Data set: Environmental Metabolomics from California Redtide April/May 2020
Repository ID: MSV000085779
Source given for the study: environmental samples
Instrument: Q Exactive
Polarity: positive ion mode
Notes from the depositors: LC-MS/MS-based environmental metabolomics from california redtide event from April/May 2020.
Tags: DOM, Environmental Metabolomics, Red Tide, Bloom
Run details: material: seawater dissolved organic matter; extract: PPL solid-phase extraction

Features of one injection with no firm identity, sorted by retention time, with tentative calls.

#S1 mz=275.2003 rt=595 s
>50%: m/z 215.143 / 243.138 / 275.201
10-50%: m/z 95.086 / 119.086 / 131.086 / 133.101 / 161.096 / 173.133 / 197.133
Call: Ion formula C18H27O2+; adduct and structure open.
Fragment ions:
  275.201 precursor
  215.143 C15H19O+ loss of C3H8O
  197.133 C15H17+ loss of C3H10O2
  173.133 C13H17+
  161.096 C11H13O+
  131.086 C10H11+
  119.086 C9H11+
  95.086 C7H11+

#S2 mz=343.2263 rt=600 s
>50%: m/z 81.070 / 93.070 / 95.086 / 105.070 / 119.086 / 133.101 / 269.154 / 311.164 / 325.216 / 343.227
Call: Ion formula C22H31O3+; adduct and structure open.
Fragment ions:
  343.227 precursor
  325.216 C22H29O2+ loss of H2O
  269.154 C18H21O2+ loss of C4H10O
  119.086 C9H11+
  105.070 C8H9+
  95.086 C7H11+
  93.070 C7H9+
  81.070 C6H9+

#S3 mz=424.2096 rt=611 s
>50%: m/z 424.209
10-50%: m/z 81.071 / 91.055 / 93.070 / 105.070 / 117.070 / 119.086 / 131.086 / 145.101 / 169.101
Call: Ion formula probably C23H31NNaO5+. This ion alone may not settle the call.
Fragment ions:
  424.209 precursor
  169.101 C13H13+
  145.101 C11H13+
  131.086 C10H11+
  119.086 C9H11+
  117.070 C9H9+
  105.070 C8H9+
  93.070 C7H9+
  91.055 C7H7+
  81.071 C6H9+

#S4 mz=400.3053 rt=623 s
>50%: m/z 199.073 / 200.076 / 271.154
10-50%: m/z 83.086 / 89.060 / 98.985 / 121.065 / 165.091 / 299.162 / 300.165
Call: Likely formula C22H38O5 ([M+NH4]+, ion C22H42NO5+).
Possible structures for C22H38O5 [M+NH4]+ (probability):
  0.44 Triton X-45(n=4), CC(C)(C)CC(C)(C)c1ccc(OCCOCCOCCOCCO)cc1
  0.56 none of these
Fragment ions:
  271.154 C14H23O5+
  165.091 C10H13O2+
  121.065 C8H9O+
  83.086 C6H11+

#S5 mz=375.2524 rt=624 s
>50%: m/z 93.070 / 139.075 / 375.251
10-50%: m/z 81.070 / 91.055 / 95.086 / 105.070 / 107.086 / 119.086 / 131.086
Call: Likely formula C23H34O4 ([M+H]+, ion C23H35O4+).
Fragment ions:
  375.251 precursor
  139.075 C8H11O2+
  131.086 C10H11+
  119.086 C9H11+
  107.086 C8H11+
  105.070 C8H9+
  95.086 C7H11+
  93.070 C7H9+
  91.055 C7H7+
  81.070 C6H9+

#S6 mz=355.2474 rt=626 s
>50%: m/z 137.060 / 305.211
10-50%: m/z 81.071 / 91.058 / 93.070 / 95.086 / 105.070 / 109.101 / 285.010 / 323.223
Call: Likely formula C20H34O5 ([M+H]+, ion C20H35O5+).
Fragment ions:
  323.223 C19H31O4+ loss of CH4O
  305.211 C19H29O3+ loss of CH6O2
  137.060 C8H9O2+
  109.101 C8H13+
  105.070 C8H9+
  95.086 C7H11+
  93.070 C7H9+
  81.071 C6H9+

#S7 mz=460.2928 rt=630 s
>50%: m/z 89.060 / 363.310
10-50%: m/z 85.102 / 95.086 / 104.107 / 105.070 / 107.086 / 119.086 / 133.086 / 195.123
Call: Tentatively CCCCCCCCCCCCOCCOCCOCCOCCOS(=O)(=O)O or a related isomer (C20H42O8S, [M+NH4]+). Class: Organic sulfuric acids and derivatives. A better scan would help confirm this.
Possible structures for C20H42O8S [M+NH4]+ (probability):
  0.67 CCCCCCCCCCCCOCCOCCOCCOCCOS(=O)(=O)O
  0.33 none of these
Fragment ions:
  363.310 C20H43O5+ loss of H3NO3S
  195.123 C8H19O5+
  119.086 C9H11+
  107.086 C8H11+
  105.070 C8H9+
  95.086 C7H11+
  89.060 C4H9O2+
  85.102 C6H13+

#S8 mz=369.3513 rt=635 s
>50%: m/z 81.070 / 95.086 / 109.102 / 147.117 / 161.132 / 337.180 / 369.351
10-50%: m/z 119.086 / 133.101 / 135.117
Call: Tentatively 5-beta-cholestan-3-beta,6-beta-diol, CC(C)CCCC(C)C1CCC2C3CC(O)C4CC(O)CCC4(C)C3CCC12C or a related isomer (C27H48O2, [M+H-2H2O]+).
Possible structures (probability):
  0.15 5-beta-cholestan-3-beta,6-beta-diol, CC(C)CCCC(C)C1CCC2C3CC(O)C4CC(O)CCC4(C)C3CCC12C as [M+H-2H2O]+
  0.04 CC(C)CCCC(C)C1CCC2C3C=CC4=CCCCC4(C)C3CCC12C as [M+H]+
  0.81 none of these
Fragment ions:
  369.351 precursor
  161.132 C12H17+
  147.117 C11H15+
  135.117 C10H15+
  119.086 C9H11+
  109.102 C8H13+
  95.086 C7H11+
  81.070 C6H9+

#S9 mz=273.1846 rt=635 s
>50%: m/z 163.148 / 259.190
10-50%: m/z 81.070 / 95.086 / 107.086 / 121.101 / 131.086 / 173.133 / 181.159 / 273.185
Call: Ion formula C18H25O2+; adduct and structure open.
Fragment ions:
  273.185 precursor
  181.159 C12H21O+ loss of C6H4O
  173.133 C13H17+
  163.148 C12H19+
  131.086 C10H11+
  107.086 C8H11+
  95.086 C7H11+
  81.070 C6H9+

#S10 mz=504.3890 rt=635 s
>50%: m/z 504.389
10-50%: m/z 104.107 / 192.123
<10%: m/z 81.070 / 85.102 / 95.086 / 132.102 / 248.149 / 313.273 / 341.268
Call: Ion formula probably C27H54NO7+. The call may need more than this one scan.
Fragment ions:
  504.389 precursor
  341.268 C20H37O4+
  313.273 C19H37O3+
  248.149 C11H22NO5+
  192.123 C8H18NO4+
  95.086 C7H11+
  85.102 C6H13+
  81.070 C6H9+

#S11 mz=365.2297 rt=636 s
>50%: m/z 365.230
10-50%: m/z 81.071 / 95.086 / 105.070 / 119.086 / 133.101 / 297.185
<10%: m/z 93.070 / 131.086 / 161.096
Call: Likely formula C19H34O5 ([M+Na]+, ion C19H34NaO5+). This ion alone may not settle the call.
Fragment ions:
  365.230 precursor
  161.096 C11H13O+
  131.086 C10H11+
  119.086 C9H11+
  105.070 C8H9+
  95.086 C7H11+
  93.070 C7H9+
  81.071 C6H9+

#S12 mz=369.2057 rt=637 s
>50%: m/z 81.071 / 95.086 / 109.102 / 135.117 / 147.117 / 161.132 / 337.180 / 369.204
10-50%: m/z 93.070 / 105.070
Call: Ion formula probably C23H29O4+. A better scan would help confirm this.
Fragment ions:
  369.204 precursor
  337.180 C22H25O3+ loss of CH4O
  161.132 C12H17+
  147.117 C11H15+
  135.117 C10H15+
  109.102 C8H13+
  105.070 C8H9+
  95.086 C7H11+
  93.070 C7H9+
  81.071 C6H9+

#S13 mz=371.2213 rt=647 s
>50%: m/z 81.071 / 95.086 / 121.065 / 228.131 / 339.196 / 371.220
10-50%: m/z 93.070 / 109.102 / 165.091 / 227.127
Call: Mass differences fit CH4O to 339.196. Small ions: 121.065 C8H9O+, 109.102 C8H13+, 95.086 C7H11+, 93.070 C7H9+, 81.071 C6H9+.

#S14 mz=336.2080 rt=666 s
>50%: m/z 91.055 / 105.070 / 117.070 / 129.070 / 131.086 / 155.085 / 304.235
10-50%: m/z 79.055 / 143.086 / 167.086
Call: Small ions: 155.085 C12H11+, 143.086 C11H11+, 131.086 C10H11+, 129.070 C10H9+, 117.070 C9H9+, 105.070 C8H9+, 91.055 C7H7+, 79.055 C6H7+. Possible markers: 91.055 (benzyl or tropylium). Ranked ion formulas (unconfirmed): C19H31NO2P+ (score 0.71, explains 94%). Top candidate: [M+H]+ of C19H30NO2P.

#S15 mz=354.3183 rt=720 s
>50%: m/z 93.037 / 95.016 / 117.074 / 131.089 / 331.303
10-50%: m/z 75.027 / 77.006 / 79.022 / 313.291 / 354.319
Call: Unknown.

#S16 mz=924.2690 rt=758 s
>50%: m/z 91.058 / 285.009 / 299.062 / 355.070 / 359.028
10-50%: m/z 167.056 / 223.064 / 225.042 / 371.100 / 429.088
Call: Reads as siloxane background ion.

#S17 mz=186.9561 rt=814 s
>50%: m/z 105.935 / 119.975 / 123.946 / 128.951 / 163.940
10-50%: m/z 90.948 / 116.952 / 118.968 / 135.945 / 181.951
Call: Reads as inorganic or metal-containing ion.
